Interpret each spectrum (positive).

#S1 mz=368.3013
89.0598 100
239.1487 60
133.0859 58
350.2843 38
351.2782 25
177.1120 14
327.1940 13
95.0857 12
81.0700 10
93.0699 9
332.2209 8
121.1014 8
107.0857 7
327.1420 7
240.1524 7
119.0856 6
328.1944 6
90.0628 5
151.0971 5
Small ions: 121.1014 C9H13+, 119.0856 C9H11+, 107.0857 C8H11+, 95.0857 C7H11+, 93.0699 C7H9+, 89.0598 C4H9O2+, 81.0700 C6H9+. Commonly read as 89.0598 (polyethylene glycol unit), though other structures fit. Formula: undetermined. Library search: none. Observed at 9.5 min.

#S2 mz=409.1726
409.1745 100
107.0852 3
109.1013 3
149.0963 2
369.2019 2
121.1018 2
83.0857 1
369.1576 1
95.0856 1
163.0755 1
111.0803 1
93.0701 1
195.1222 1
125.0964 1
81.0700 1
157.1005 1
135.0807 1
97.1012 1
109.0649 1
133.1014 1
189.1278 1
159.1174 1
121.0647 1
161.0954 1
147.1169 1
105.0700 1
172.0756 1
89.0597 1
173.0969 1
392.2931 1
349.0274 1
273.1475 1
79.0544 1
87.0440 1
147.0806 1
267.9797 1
Ion formula probably C23H25N2O5+. This scan alone may not settle the call. Observed at 9.5 min.
Fragment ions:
  m/z 79.0544 C6H7+
  m/z 81.0700 C6H9+
  m/z 83.0857 C6H11+
  m/z 87.0440 C4H7O2+
  m/z 93.0701 C7H9+
  m/z 95.0856 C7H11+
  m/z 97.1012 C7H13+
  m/z 105.0700 C8H9+
  m/z 107.0852 C8H11+
  m/z 109.0649 C7H9O+
  m/z 109.1013 C8H13+
  m/z 111.0803 C7H11O+
  m/z 121.0647 C8H9O+
  m/z 121.1018 C9H13+
  m/z 125.0964 C8H13O+
  m/z 133.1014 C10H13+
  m/z 135.0807 C9H11O+
  m/z 147.0806 C10H11O+
  m/z 147.1169 C11H15+
  m/z 149.0963 C10H13O+
  m/z 157.1005 C12H13+
  m/z 159.1174 C12H15+
  m/z 161.0954 C11H13O+
  m/z 163.0755 C10H11O2+
  m/z 172.0756 C11H10NO+
  m/z 173.0969 C12H13O+
  m/z 189.1278 C13H17O+
  m/z 273.1475 C17H21O3+ loss of C6H4N2O2
  m/z 369.1576 C21H23NO5+•
  m/z 409.1745 C23H25N2O5+ (precursor)

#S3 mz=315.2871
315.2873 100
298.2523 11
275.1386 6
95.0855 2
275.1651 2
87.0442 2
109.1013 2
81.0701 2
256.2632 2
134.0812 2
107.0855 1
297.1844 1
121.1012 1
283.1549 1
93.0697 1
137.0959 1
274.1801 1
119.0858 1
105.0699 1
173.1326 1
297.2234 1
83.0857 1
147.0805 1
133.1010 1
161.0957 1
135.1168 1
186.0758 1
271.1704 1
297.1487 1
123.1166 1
Small ions: 109.1013 C8H13+, 107.0855 C8H11+, 105.0699 C8H9+, 95.0855 C7H11+, 93.0697 C7H9+, 87.0442 C4H7O2+, 83.0857 C6H11+, 81.0701 C6H9+. Formula: undetermined. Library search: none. Observed at 9.5 min.

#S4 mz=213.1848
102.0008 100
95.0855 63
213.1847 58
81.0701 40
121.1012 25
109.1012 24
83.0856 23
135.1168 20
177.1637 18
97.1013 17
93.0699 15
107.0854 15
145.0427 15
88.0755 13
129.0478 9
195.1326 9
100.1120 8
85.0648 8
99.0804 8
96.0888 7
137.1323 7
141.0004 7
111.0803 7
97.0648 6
C13H25O2+; most likely C13H24O2 as [M+H]+. No structure assigned. Observed at 9.6 min.
Fragment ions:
  m/z 81.0701 C6H9+ loss of C7H16O2
  m/z 83.0856 C6H11+ loss of C7H14O2
  m/z 85.0648 C5H9O+ loss of C8H16O
  m/z 93.0699 C7H9+ loss of C6H16O2
  m/z 95.0855 C7H11+ loss of C6H14O2
  m/z 97.0648 C6H9O+ loss of C7H16O
  m/z 97.1013 C7H13+ loss of C6H12O2
  m/z 99.0804 C6H11O+ loss of C7H14O
  m/z 107.0854 C8H11+ loss of C5H14O2
  m/z 109.1012 C8H13+ loss of C5H12O2
  m/z 111.0803 C7H11O+ loss of C6H14O
  m/z 135.1168 C10H15+ loss of C3H10O2
  m/z 137.1323 C10H17+ loss of C3H8O2
  m/z 177.1637 C13H21+ loss of 2 H2O
  m/z 213.1847 C13H25O2+ (precursor)

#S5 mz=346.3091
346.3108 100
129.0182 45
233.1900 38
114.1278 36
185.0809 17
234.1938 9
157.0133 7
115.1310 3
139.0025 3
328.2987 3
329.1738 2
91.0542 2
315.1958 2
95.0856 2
C23H40NO+; most likely C23H39NO as [M+H]+. No structure assigned. Observed at 9.6 min.

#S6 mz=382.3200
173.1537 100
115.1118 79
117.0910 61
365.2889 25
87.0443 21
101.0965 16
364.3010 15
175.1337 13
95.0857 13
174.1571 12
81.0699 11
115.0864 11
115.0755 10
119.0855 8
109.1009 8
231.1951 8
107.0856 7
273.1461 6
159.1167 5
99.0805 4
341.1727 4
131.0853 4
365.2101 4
Small ions: 119.0855 C9H11+, 115.0864 C5H11N2O+, 109.1009 C8H13+, 107.0856 C8H11+, 95.0857 C7H11+, 87.0443 C4H7O2+, 81.0699 C6H9+. Formula: undetermined. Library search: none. Observed at 9.6 min.

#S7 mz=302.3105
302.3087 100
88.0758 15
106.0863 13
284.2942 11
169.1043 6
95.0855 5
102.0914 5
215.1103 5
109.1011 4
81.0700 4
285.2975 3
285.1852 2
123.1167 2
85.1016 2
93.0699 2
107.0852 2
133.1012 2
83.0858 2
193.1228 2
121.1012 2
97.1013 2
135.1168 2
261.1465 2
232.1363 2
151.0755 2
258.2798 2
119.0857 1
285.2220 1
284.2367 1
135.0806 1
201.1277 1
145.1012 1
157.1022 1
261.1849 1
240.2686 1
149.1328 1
Small ions: 97.1013 C7H13+, 95.0855 C7H11+, 93.0699 C7H9+, 88.0758 C4H10NO+, 85.1016 C6H13+, 83.0858 C6H11+, 81.0700 C6H9+. Formula: undetermined. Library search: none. Observed at 9.6 min.

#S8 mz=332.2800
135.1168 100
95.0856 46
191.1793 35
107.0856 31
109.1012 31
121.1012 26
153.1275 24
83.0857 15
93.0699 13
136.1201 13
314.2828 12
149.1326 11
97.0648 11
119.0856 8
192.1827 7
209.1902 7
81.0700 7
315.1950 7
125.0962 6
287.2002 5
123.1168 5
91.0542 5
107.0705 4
C18H38NO4+; most likely C18H34O4 as [M+NH4]+. No structure assigned. Observed at 9.6 min.
Fragment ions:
  m/z 81.0700 C6H9+
  m/z 83.0857 C6H11+
  m/z 91.0542 C7H7+
  m/z 93.0699 C7H9+
  m/z 95.0856 C7H11+
  m/z 97.0648 C6H9O+
  m/z 107.0705 C4H11O3+
  m/z 107.0856 C8H11+
  m/z 109.1012 C8H13+
  m/z 119.0856 C9H11+
  m/z 121.1012 C9H13+
  m/z 123.1168 C9H15+
  m/z 125.0962 C8H13O+
  m/z 135.1168 C10H15+ loss of C8H23NO4
  m/z 149.1326 C11H17+ loss of C7H21NO4
  m/z 153.1275 C10H17O+ loss of C8H21NO3
Candidates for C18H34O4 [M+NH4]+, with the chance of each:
  CC(C)CC(C)(C#CC(C)(CC(C)C)OCCO)OCCO, p=29%
  other, p=71%

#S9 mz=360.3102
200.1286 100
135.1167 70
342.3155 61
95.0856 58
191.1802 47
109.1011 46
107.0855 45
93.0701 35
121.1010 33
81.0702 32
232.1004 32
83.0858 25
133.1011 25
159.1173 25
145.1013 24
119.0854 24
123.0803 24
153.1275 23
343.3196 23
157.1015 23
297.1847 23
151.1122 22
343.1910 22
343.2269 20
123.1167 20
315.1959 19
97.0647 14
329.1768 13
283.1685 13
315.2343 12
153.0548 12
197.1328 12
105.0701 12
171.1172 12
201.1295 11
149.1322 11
Small ions: 159.1173 C12H15+, 157.1015 C12H13+, 149.1322 C11H17+, 145.1013 C11H13+, 135.1167 C10H15+, 133.1011 C10H13+, 123.1167 C9H15+, 121.1010 C9H13+, 119.0854 C9H11+, 109.1011 C8H13+, 107.0855 C8H11+, 105.0701 C8H9+, 95.0856 C7H11+, 93.0701 C7H9+, 83.0858 C6H11+, 81.0702 C6H9+. Formula: undetermined. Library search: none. Observed at 9.6 min.

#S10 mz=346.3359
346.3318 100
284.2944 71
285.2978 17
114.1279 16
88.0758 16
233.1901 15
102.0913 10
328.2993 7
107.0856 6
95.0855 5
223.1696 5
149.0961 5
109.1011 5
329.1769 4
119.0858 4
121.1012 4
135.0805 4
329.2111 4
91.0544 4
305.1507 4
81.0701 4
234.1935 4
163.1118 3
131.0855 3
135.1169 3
Small ions: 121.1012 C9H13+, 119.0858 C9H11+, 114.1279 C7H16N+, 109.1011 C8H13+, 107.0856 C8H11+, 95.0855 C7H11+, 91.0544 C7H7+, 88.0758 C4H10NO+, 81.0701 C6H9+. Formula: undetermined. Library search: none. Observed at 9.6 min.

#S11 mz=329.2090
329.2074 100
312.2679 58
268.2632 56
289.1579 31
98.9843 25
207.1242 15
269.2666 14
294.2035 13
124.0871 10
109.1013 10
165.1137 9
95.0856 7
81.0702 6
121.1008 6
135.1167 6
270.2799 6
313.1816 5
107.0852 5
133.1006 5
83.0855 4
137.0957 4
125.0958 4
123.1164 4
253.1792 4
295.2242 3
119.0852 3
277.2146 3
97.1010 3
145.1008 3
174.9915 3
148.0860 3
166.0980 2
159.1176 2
Small ions: 145.1008 C11H13+, 135.1167 C10H15+, 123.1164 C9H15+, 121.1008 C9H13+, 119.0852 C9H11+, 109.1013 C8H13+, 107.0852 C8H11+, 97.1010 C7H13+, 95.0856 C7H11+, 83.0855 C6H11+, 81.0702 C6H9+. Formula: undetermined. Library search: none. Observed at 9.6 min.

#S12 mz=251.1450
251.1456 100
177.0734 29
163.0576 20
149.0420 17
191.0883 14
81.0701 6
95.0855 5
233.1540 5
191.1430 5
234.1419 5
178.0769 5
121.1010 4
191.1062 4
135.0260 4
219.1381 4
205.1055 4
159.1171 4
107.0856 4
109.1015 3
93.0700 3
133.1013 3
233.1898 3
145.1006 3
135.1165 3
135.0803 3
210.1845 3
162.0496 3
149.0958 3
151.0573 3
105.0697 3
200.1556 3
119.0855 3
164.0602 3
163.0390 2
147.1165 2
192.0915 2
C15H23OS+; most likely C15H22OS as [M+H]+. No structure assigned. Observed at 9.7 min.
Fragment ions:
  m/z 81.0701 C6H9+ loss of C9H14OS
  m/z 93.0700 C7H9+ loss of C8H14OS
  m/z 95.0855 C7H11+ loss of C8H12OS
  m/z 105.0697 C8H9+ loss of C7H14OS
  m/z 107.0856 C8H11+ loss of C7H12OS
  m/z 109.1015 C8H13+ loss of C7H10OS
  m/z 119.0855 C9H11+ loss of C6H12OS
  m/z 121.1010 C9H13+ loss of C6H10OS
  m/z 133.1013 C10H13+ loss of C5H10OS
  m/z 135.0260 C8H7S+ loss of C7H16O
  m/z 135.0803 C9H11O+ loss of C6H12S
  m/z 135.1165 C10H15+ loss of C5H8OS
  m/z 145.1006 C11H13+ loss of C4H10OS
  m/z 147.1165 C11H15+ loss of C4H8OS
  m/z 149.0420 C9H9S+ loss of C6H14O
  m/z 149.0958 C10H13O+ loss of C5H10S
  m/z 151.0573 C9H11S+ loss of C6H12O
  m/z 159.1171 C12H15+ loss of C3H8OS
  m/z 163.0576 C10H11S+ loss of C5H12O
  m/z 177.0734 C11H13S+ loss of C4H10O
  m/z 191.0883 C12H15S+ loss of C3H8O
  m/z 191.1430 C13H19O+ loss of C2H4S
  m/z 205.1055 C13H17S+ loss of C2H6O
  m/z 251.1456 C15H23OS+ (precursor)

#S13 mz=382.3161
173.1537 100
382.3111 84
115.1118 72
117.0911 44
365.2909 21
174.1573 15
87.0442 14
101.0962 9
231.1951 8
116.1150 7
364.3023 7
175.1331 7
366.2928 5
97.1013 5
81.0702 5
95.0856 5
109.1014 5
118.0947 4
Precursor loses NH3 to 365.2909. Small ions: 97.1013 C7H13+, 87.0442 C4H7O2+, 81.0702 C6H9+. Formula: undetermined. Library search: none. Observed at 9.7 min.

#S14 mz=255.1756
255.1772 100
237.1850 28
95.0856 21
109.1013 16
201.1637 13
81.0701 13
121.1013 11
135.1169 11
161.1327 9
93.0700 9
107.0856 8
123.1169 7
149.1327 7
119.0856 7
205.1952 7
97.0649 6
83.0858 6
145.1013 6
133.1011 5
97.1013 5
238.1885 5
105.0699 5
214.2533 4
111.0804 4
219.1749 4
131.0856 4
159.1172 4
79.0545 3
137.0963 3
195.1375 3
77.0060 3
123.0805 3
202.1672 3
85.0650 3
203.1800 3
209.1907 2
Ion formula probably C15H27OS+. This scan alone may not settle the call. Observed at 9.7 min.
Fragment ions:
  m/z 77.0060 C2H5OS+ loss of C13H22
  m/z 79.0545 C6H7+ loss of C9H20OS
  m/z 81.0701 C6H9+ loss of C9H18OS
  m/z 83.0858 C6H11+ loss of C9H16OS
  m/z 85.0650 C5H9O+ loss of C10H18S
  m/z 93.0700 C7H9+ loss of C8H18OS
  m/z 95.0856 C7H11+ loss of C8H16OS
  m/z 97.0649 C6H9O+ loss of C9H18S
  m/z 97.1013 C7H13+ loss of C8H14OS
  m/z 105.0699 C8H9+ loss of C7H18OS
  m/z 107.0856 C8H11+ loss of C7H16OS
  m/z 109.1013 C8H13+ loss of C7H14OS
  m/z 111.0804 C7H11O+ loss of C8H16S
  m/z 119.0856 C9H11+ loss of C6H16OS
  m/z 121.1013 C9H13+ loss of C6H14OS
  m/z 123.0805 C8H11O+ loss of C7H16S
  m/z 123.1169 C9H15+ loss of C6H12OS
  m/z 131.0856 C10H11+ loss of C5H16OS
  m/z 133.1011 C10H13+ loss of C5H14OS
  m/z 135.1169 C10H15+ loss of C5H12OS
  m/z 137.0963 C9H13O+ loss of C6H14S
  m/z 149.1327 C11H17+ loss of C4H10OS
  m/z 159.1172 C12H15+ loss of C3H12OS
  m/z 161.1327 C12H17+ loss of C3H10OS
  m/z 201.1637 C15H21+ loss of H6OS
  m/z 203.1800 C15H23+ loss of H4OS
  m/z 205.1952 C15H25+ loss of H2OS
  m/z 209.1907 C14H25O+ loss of CH2S
  m/z 219.1749 C15H23O+ loss of H4S
  m/z 255.1772 C15H27OS+ (precursor)

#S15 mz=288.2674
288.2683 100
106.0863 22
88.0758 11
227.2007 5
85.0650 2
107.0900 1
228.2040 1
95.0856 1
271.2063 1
Small ions: 88.0758 C4H10NO+. Formula: undetermined. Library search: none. Observed at 9.7 min.

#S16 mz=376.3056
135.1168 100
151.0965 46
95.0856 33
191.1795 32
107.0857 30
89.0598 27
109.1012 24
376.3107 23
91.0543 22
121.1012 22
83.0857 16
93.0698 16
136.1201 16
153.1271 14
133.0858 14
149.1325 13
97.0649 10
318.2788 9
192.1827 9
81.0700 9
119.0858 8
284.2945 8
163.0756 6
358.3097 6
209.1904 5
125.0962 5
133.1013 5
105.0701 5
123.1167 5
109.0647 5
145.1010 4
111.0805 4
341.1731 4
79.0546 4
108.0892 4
C20H42NO5+; most likely C20H38O5 as [M+NH4]+. No structure assigned. Observed at 9.7 min.
Fragment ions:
  m/z 79.0546 C6H7+
  m/z 81.0700 C6H9+
  m/z 83.0857 C6H11+
  m/z 91.0543 C7H7+
  m/z 93.0698 C7H9+
  m/z 95.0856 C7H11+
  m/z 97.0649 C6H9O+
  m/z 105.0701 C8H9+
  m/z 107.0857 C8H11+
  m/z 109.0647 C7H9O+
  m/z 109.1012 C8H13+
  m/z 111.0805 C7H11O+
  m/z 119.0858 C9H11+
  m/z 121.1012 C9H13+
  m/z 123.1167 C9H15+
  m/z 125.0962 C8H13O+
  m/z 133.1013 C10H13+
  m/z 135.1168 C10H15+
  m/z 145.1010 C11H13+
  m/z 149.1325 C11H17+
  m/z 151.0965 C6H15O4+
  m/z 153.1271 C10H17O+
  m/z 163.0756 C10H11O2+
  m/z 191.1795 C14H23+ loss of C6H19NO5
  m/z 284.2945 C18H38NO+ loss of C2H4O4

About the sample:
Source given for the study: environmental samples
Mass spectrometer: Q Exactive
Preparation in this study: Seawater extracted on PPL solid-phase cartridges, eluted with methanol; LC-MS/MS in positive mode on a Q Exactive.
Sample metadata: method: positive mode; material: seawater dissolved organic matter; extract: PPL solid-phase extraction
Dataset: Marine DOM Hawaii K-Bay Survey
Keywords: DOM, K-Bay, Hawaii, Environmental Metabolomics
